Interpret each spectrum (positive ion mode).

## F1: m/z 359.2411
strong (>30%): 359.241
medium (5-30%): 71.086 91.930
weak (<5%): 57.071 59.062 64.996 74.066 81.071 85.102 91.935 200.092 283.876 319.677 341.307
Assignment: Composition C17H36NaO6+; not identified further. This ion alone may not settle the call. tR 8.8 min.

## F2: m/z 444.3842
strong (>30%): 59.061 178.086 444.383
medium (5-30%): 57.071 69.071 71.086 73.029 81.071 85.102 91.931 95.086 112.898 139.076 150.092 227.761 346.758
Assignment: Small ions: 95.086 C7H11+, 85.102 C6H13+, 81.071 C6H9+, 73.029 C3H5O2+, 71.086 C5H11+, 69.071 C5H9+, 59.061 C2H7N2+, 57.071 C4H9+. tR 8.6 min.

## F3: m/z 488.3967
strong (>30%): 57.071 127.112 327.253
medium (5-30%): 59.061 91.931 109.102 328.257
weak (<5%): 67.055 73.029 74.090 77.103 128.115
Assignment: Ion formula probably C27H54NO6+. tR 8.5 min.
Peak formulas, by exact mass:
- 327.253: C19H35O4+
- 127.112: C8H15O+
- 109.102: C8H13+
- 73.029: C3H5O2+
- 57.071: C4H9+

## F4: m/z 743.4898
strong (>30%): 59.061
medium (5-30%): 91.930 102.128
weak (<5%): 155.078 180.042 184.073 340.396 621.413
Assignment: Small ions: 102.128 C6H16N+, 59.061 C2H7N2+. tR 8.5 min.

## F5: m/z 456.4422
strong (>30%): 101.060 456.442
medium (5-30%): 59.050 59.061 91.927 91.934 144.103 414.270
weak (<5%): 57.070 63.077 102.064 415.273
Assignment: Small ions: 59.061 C2H7N2+, 59.050 C3H7O+. Candidate ion formulas, none certain: C28H58NO3+ 0.25. tR 8.7 min.

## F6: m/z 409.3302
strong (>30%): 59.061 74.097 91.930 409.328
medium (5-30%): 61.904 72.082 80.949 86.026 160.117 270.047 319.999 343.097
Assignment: Small ions: 74.097 C4H12N+, 72.082 C4H10N+, 59.061 C2H7N2+. tR 8.6 min.

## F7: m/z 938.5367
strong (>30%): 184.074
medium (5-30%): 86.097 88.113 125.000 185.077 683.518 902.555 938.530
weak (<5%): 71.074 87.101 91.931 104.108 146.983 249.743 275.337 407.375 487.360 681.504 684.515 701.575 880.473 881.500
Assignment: Small ions: 88.113 C5H14N+, 86.097 C5H12N+. tR 8.5 min.

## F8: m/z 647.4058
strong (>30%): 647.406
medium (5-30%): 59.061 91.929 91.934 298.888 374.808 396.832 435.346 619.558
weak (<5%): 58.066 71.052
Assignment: Small ions: 59.061 C2H7N2+, 58.066 C3H8N+. tR 8.7 min.

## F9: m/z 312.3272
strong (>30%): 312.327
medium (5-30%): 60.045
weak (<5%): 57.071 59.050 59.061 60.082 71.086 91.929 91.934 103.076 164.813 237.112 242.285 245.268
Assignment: C20H42NO+; most likely C20H41NO as [M+H]+. No structure assigned. tR 8.5 min.
Peak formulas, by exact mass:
- 312.327: precursor
- 242.285: C16H36N+ loss of C4H6O
- 71.086: C5H11+
- 60.082: C3H10N+
- 60.045: C2H6NO+
- 59.050: C3H7O+
- 57.071: C4H9+
Structure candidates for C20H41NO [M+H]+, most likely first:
- N-octadecylacetamide, CCCCCCCCCCCCCCCCCCNC(C)=O (30%)
- not listed (70%)

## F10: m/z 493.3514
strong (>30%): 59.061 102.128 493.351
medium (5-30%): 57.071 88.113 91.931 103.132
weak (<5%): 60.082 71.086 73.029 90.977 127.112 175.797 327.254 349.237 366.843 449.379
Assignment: Composition C27H50NaO6+; not identified further. Much of the strong signal is not assigned to this ion. tR 8.5 min.

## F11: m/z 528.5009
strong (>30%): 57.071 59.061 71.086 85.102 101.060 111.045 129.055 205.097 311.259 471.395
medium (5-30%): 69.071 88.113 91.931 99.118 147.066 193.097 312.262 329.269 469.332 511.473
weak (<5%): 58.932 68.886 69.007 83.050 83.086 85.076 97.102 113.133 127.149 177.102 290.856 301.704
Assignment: C32H66NO4+; most likely C32H62O4 as [M+NH4]+. No structure assigned. tR 8.5 min.
Peak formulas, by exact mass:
- 511.473: C32H63O4+ loss of NH3
- 329.269: C19H37O4+
- 147.066: C6H11O4+
- 129.055: C6H9O3+
- 113.133: C8H17+
- 111.045: C6H7O2+
- 101.060: C5H9O2+
- 99.118: C7H15+
- 97.102: C7H13+
- 85.102: C6H13+
- 71.086: C5H11+
- 69.071: C5H9+
- 57.071: C4H9+
Structure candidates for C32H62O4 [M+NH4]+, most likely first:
- bis(11-methyldodecyl) hexanedioate, CC(C)CCCCCCCCCCOC(=O)CCCCC(=O)OCCCCCCCCCCC(C)C (16%)
- ditridecyl hexanedioate, CCCCCCCCCCCCCOC(=O)CCCCC(=O)OCCCCCCCCCCCCC (12%)
- not listed (72%)

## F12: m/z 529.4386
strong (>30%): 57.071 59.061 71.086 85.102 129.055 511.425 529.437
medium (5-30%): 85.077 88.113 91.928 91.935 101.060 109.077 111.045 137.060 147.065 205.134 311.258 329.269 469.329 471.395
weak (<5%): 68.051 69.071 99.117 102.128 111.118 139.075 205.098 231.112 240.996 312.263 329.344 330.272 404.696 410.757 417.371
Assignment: Candidate ion formulas, none certain: C33H57N2O3+ 0.57. Top candidate: [M+H]+ of C33H56N2O3. Under C33H57N2O3+: main product ions: 511.425 C33H55N2O2+, 471.395 C30H51N2O2+, 329.344 C21H45O2+, 311.258 C19H35O3+, 205.134 C12H17N2O+, 205.098 C11H13N2O2+, 139.075 C8H11O2+, 137.060 C8H9O2+, 129.055 C6H9O3+, 111.118 C8H15+, 111.045 C6H7O2+, 109.077 C6H9N2+, 102.128 C6H16N+, 101.060 C5H9O2+, 99.117 C7H15+, 88.113 C5H14N+, 85.102 C6H13+, 85.077 C4H9N2+, 71.086 C5H11+, 69.071 C5H9+, 68.051 C4H6N+, 59.061 C2H7N2+, 57.071 C4H9+. tR 8.6 min.

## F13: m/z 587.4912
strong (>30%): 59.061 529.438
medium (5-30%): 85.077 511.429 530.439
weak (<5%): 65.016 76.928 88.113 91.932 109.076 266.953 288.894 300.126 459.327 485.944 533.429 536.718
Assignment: Small ions: 85.077 C4H9N2+, 59.061 C2H7N2+. tR 8.6 min.

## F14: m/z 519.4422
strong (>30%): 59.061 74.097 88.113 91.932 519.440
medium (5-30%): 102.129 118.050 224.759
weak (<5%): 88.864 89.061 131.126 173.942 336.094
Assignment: Ion formula probably C31H60NaO4+. This ion alone may not settle the call. Much of the strong signal is not assigned to this ion. tR 8.5 min.

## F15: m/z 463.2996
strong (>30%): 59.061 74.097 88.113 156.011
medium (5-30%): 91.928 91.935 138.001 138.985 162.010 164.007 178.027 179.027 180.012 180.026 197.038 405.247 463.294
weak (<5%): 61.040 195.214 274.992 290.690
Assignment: Small ions: 88.113 C5H14N+, 74.097 C4H12N+, 59.061 C2H7N2+. Candidate ion formulas, none certain: C26H43N2O3S+ 0.26. tR 8.5 min.

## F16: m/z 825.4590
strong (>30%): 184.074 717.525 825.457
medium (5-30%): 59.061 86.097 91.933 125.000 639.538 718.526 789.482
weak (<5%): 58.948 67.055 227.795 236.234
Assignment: Small ions: 86.097 C5H12N+, 59.061 C2H7N2+. tR 8.5 min.

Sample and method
Source: Homo sapiens
Mass spectrometer: Q-Exactive
Study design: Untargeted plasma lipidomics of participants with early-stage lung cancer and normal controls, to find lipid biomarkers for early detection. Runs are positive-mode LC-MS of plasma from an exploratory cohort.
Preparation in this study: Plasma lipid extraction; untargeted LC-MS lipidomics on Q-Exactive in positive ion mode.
Material: plasma
Method: positive mode LC-MS, Q-Exactive
Clinical group: normal control
Data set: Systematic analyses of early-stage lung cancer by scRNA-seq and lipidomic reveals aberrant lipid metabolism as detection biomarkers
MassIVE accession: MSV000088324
